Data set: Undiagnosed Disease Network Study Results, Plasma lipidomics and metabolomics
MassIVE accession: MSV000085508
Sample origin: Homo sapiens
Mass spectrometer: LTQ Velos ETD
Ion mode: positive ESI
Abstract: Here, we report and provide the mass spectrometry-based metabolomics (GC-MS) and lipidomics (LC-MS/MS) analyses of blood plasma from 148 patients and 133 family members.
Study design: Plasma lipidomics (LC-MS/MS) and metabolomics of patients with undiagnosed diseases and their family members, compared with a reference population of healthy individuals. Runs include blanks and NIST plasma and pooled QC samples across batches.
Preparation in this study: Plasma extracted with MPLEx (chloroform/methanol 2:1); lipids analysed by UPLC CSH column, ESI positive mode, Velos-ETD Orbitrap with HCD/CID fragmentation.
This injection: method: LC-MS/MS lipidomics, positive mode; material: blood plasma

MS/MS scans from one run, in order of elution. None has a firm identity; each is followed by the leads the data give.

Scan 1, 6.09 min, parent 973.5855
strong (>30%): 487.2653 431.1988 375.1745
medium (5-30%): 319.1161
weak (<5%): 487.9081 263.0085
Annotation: Ion formula probably C58H87O8P2+. A better scan would help confirm this.

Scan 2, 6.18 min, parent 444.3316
strong (>30%): 315.1800 [C16H27O6+ (piece *c1ccc(OCCOCCOCCOCCOCCO)cc1)] 165.0910 [C10H13O2+] 133.0860 121.0648 [C8H9O+]
medium (5-30%): 427.3052 [C24H43O6+ loss of NH3] 277.2162 233.1901 [C16H25O+ (piece *CCOc1ccc(C(C)(C)CC(C)(C)C)cc1)] 227.1282 [C12H19O4+] 209.1173 [C12H17O3+] 177.1122
Annotation: Likely CC(C)(C)CC(C)(C)c1ccc(OCCOCCOCCOCCOCCO)cc1 (C24H42O6, [M+NH4]+). Class: Benzene and substituted derivatives.
Ranked candidates for C24H42O6 [M+NH4]+: CC(C)(C)CC(C)(C)c1ccc(OCCOCCOCCOCCOCCO)cc1, p=0.71; CCCCCC(C)(C)c1ccc(OCCOCCOCCOCCOCCO)cc1, p=0.04; other, p=0.25

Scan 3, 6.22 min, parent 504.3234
strong (>30%): 431.2346 [C25H36O4P+ loss of C4H11N] 375.1713 [C21H28O4P+]
medium (5-30%): 487.2970 [C29H44O4P+ loss of NH3] 319.1096 [C17H20O4P+]
weak (<5%): 123.0804 115.0753 113.0599 101.0599 99.0437 97.0644
Annotation: Ion formula probably C29H47NO4P+.
Ranked candidates for C29H43O4P [M+NH4]+: CC(C)(C)c1cc2c(c(C(C)(C)C)c1)OP(=O)(O)Oc1c(cc(C(C)(C)C)cc1C(C)(C)C)C2, p=0.47; other, p=0.53

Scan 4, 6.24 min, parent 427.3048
strong (>30%): 315.1799 [C16H27O6+] 277.2161 [C18H29O2+] 233.1901 [C16H25O+] 209.1173 [C12H17O3+] 165.0910 [C10H13O2+] 133.0860 121.0648 [C8H9O+]
medium (5-30%): 271.1536 [C14H23O5+] 177.1121 147.0805 [C10H11O+]
Annotation: [M+H]+ of C24H42O6; best candidate, uncertain: CC(C)(C)CC(C)(C)c1ccc(OCCOCCOCCOCCOCCO)cc1. Class: Benzene and substituted derivatives.
Ranked candidates for C24H42O6 [M+H]+: CC(C)(C)CC(C)(C)c1ccc(OCCOCCOCCOCCOCCO)cc1, p=0.69; CCCCCC(C)(C)c1ccc(OCCOCCOCCOCCOCCO)cc1, p=0.04; other, p=0.27

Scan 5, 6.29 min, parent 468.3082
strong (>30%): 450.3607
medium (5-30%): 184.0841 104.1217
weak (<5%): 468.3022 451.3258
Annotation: Composition C22H47NO7P+; not identified further. A better scan would help confirm this. Much of the strong signal is not assigned to this ion.

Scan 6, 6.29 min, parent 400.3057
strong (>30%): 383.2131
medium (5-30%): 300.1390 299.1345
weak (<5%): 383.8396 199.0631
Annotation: Ion formula probably C22H42NO5+. A better scan would help confirm this. Much of the strong signal is not assigned to this ion.

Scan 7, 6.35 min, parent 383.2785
strong (>30%): 271.1543 [C14H23O5+ (piece *c1ccc(OCCOCCOCCOCCO)cc1)] 165.0911 [C10H13O2+] 133.0861 121.0648 [C8H9O+]
medium (5-30%): 365.3201 277.2159 [C18H29O2+ (piece *CCOCCOc1ccc(C(C)(C)CC(C)(C)C)cc1)] 233.1902 [C16H25O+ (piece *CCOc1ccc(C(C)(C)CC(C)(C)C)cc1)] 209.1174 [C12H17O3+] 183.1014 [C10H15O3+] 147.0804 [C10H11O+]
Annotation: Likely Triton X-45(n=4), CC(C)(C)CC(C)(C)c1ccc(OCCOCCOCCOCCO)cc1 (C22H38O5, [M+H]+). Class: Benzene and substituted derivatives.
Ranked candidates for C22H38O5 [M+H]+: Triton X-45(n=4), CC(C)(C)CC(C)(C)c1ccc(OCCOCCOCCOCCO)cc1, p=0.74; other, p=0.26

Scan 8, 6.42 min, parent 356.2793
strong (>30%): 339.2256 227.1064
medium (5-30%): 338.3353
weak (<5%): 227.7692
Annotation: Composition C20H38NO4+; not identified further. A better scan would help confirm this. Much of the strong signal is not assigned to this ion.
